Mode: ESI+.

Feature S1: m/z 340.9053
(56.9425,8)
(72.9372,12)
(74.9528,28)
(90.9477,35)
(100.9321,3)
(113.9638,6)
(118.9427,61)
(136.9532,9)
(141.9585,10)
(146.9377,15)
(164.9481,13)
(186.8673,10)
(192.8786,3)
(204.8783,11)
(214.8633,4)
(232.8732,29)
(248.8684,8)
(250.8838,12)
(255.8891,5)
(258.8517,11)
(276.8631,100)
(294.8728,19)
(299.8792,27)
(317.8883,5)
Reads as inorganic or metal-containing ion. (p = 0.80). Observed at 367 s.

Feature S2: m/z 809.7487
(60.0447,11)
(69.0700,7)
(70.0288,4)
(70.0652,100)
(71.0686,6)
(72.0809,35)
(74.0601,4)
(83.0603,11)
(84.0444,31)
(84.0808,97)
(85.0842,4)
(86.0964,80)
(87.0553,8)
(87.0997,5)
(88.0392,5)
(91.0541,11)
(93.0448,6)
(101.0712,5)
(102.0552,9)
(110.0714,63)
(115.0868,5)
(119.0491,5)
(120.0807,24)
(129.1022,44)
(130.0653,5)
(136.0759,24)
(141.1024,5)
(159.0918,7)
Fragments with one fitting formula: 159.0918 C10H11N2+, 136.0759 C8H10NO+, 130.0653 C9H8N+, 129.1022 C6H13N2O+, 120.0807 C8H10N+, 110.0714 C5H8N3+, 102.0552 C4H8NO2+, 93.0448 C5H5N2+, 91.0541 C7H7+, 87.0553 C3H7N2O+, 86.0964 C5H12N+, 84.0808 C5H10N+, 84.0444 C4H6NO+, 83.0603 C4H7N2+, 72.0809 C4H10N+, 70.0652 C4H8N+, 69.0700 C5H9+, 60.0447 C2H6NO+. No confident formula. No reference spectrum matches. Observed at 368 s.

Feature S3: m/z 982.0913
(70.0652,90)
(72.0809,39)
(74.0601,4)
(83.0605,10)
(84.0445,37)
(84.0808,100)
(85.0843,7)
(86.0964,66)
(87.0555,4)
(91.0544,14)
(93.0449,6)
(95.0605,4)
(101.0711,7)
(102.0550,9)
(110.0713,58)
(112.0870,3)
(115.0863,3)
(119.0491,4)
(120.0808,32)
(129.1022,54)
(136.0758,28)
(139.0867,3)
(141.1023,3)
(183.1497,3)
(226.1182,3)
Fragments with one fitting formula: 136.0758 C8H10NO+, 129.1022 C6H13N2O+, 120.0808 C8H10N+, 110.0713 C5H8N3+, 102.0550 C4H8NO2+, 101.0711 C4H9N2O+, 93.0449 C5H5N2+, 91.0544 C7H7+, 86.0964 C5H12N+, 84.0808 C5H10N+, 84.0445 C4H6NO+, 83.0605 C4H7N2+, 72.0809 C4H10N+, 70.0652 C4H8N+. No confident formula. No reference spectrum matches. Observed at 370 s.

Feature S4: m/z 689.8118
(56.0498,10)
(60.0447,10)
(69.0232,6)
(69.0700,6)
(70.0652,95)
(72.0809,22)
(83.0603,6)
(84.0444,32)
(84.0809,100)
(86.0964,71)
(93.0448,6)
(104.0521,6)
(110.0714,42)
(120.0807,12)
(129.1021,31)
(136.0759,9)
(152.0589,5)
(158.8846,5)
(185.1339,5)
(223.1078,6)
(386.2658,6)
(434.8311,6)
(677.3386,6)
Fragments with one fitting formula: 136.0759 C8H10NO+, 129.1021 C6H13N2O+, 120.0807 C8H10N+, 110.0714 C5H8N3+, 93.0448 C5H5N2+, 86.0964 C5H12N+, 84.0809 C5H10N+, 84.0444 C4H6NO+, 83.0603 C4H7N2+, 72.0809 C4H10N+, 70.0652 C4H8N+, 69.0700 C5H9+, 60.0447 C2H6NO+, 56.0498 C3H6N+. No confident formula. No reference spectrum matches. Observed at 374 s.

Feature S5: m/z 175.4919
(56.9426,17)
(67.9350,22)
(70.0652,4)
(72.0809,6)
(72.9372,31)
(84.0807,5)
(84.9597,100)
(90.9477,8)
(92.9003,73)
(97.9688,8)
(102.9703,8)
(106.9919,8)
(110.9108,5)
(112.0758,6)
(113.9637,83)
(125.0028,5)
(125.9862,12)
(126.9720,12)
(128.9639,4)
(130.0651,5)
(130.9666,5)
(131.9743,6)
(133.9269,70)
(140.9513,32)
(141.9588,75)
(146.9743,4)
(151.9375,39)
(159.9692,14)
Reads as inorganic or metal-containing ion. (p = 0.80). Observed at 378 s.

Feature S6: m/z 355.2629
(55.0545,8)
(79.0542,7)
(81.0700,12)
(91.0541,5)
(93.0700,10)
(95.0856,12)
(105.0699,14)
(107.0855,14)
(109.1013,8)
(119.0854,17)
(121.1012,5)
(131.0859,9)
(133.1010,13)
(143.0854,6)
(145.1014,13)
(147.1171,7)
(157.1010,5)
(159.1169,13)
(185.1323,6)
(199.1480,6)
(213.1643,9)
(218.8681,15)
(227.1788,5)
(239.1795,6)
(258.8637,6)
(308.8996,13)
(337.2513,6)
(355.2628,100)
Mass differences fit H2O to 337.2513. Fragments with one fitting formula: 159.1169 C12H15+, 157.1010 C12H13+, 147.1171 C11H15+, 145.1014 C11H13+, 143.0854 C11H11+, 133.1010 C10H13+, 131.0859 C10H11+, 121.1012 C9H13+, 119.0854 C9H11+, 109.1013 C8H13+, 107.0855 C8H11+, 105.0699 C8H9+, 95.0856 C7H11+, 93.0700 C7H9+, 91.0541 C7H7+, 81.0700 C6H9+, 79.0542 C6H7+, 55.0545 C4H7+. No confident formula. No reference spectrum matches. Observed at 388 s.

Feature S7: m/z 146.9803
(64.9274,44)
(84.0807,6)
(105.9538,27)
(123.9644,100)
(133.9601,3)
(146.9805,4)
Reads as inorganic or metal-containing ion. This scan alone may not settle the call. (p = 0.78). Observed at 406 s.

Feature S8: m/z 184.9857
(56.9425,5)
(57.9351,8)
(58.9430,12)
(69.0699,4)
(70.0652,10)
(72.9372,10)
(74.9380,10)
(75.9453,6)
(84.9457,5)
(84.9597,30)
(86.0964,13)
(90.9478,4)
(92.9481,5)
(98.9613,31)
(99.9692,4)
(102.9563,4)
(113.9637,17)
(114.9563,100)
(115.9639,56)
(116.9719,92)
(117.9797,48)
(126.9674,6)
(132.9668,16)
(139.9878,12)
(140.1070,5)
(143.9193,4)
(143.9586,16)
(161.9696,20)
Reads as inorganic or metal-containing ion. (p = 0.80). Observed at 407 s.

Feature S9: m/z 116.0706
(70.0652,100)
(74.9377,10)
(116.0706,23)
[M+H]+ of C5H9NO2, probably Proline, O=C(O)C1CCCN1. Likely class: Carboxylic acids and derivatives. (p = 0.79). Observed at 409 s.
Assigned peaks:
70.0652 = C4H8N+ pyrrolinium (proline/pyrrolidine immonium)
116.0706 = precursor
Possible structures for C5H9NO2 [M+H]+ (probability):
Proline, O=C(O)C1CCCN1, p=79%
other, p=21%

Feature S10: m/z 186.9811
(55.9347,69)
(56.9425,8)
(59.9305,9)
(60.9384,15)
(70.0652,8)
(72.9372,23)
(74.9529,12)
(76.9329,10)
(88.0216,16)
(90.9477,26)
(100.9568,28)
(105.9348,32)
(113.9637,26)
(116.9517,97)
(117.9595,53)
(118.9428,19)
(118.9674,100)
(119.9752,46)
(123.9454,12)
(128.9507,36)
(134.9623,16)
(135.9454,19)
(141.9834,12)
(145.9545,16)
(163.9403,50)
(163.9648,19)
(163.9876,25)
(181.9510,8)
Reads as inorganic or metal-containing ion. (p = 0.80). Observed at 413 s.

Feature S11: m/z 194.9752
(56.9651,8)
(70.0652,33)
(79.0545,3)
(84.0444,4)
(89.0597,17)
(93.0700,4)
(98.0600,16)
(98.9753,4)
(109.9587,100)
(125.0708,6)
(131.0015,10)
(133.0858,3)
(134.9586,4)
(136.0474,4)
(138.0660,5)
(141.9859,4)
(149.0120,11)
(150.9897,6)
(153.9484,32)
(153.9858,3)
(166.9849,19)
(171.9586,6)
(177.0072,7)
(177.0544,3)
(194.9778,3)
No confident formula. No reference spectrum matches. Observed at 413 s.

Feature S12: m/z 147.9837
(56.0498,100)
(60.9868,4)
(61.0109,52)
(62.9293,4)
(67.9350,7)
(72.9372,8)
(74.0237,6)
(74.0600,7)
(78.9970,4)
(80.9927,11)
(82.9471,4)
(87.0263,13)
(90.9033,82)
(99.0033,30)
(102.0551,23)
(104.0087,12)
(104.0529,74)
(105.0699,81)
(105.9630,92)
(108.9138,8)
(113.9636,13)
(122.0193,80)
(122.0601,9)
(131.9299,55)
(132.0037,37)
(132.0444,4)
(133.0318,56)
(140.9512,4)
No confident formula. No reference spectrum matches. Observed at 426 s.

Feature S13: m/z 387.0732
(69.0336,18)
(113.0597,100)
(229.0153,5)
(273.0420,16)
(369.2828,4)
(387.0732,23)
Fragments with one fitting formula: 113.0597 C6H9O2+, 69.0336 C4H5O+. Tentative formulas, best first: C16H19O9S+ (74% of fragment height). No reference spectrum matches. Observed at 430 s.

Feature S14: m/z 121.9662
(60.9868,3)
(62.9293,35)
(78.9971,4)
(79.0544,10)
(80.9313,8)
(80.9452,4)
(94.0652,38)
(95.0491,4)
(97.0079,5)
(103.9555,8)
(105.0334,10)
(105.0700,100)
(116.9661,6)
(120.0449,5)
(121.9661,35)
No confident formula. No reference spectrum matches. Observed at 442 s.

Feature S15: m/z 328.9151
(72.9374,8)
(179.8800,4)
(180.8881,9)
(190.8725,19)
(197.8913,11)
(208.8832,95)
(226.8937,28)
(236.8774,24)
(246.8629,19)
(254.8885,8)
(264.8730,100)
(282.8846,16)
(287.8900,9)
Reads as inorganic or metal-containing ion. (p = 0.80). Observed at 444 s.

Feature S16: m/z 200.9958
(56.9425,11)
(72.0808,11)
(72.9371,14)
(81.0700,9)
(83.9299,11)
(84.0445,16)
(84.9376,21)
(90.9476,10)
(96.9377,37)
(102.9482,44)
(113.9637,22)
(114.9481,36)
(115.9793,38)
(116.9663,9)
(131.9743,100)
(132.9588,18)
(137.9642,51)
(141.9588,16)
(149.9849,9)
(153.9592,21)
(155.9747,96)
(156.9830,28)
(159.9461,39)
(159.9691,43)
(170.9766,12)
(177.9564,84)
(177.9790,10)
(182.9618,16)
Reads as inorganic or metal-containing ion. (p = 0.80). Observed at 446 s.

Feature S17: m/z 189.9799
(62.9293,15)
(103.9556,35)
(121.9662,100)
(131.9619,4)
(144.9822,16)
Reads as inorganic or metal-containing ion. (p = 0.80). Observed at 450 s.

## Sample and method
Instrument: Q Exactive
Preparation in this study: Tissue extracted with aqueous and organic solvents, reverse phase C8 LC, Q Exactive positive mode data dependent MS2, sulfadimethoxine and sulfachloropyridazine internal standards.
This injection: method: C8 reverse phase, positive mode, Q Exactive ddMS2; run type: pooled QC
Study: Mice GIMap Small-Intestine Positive
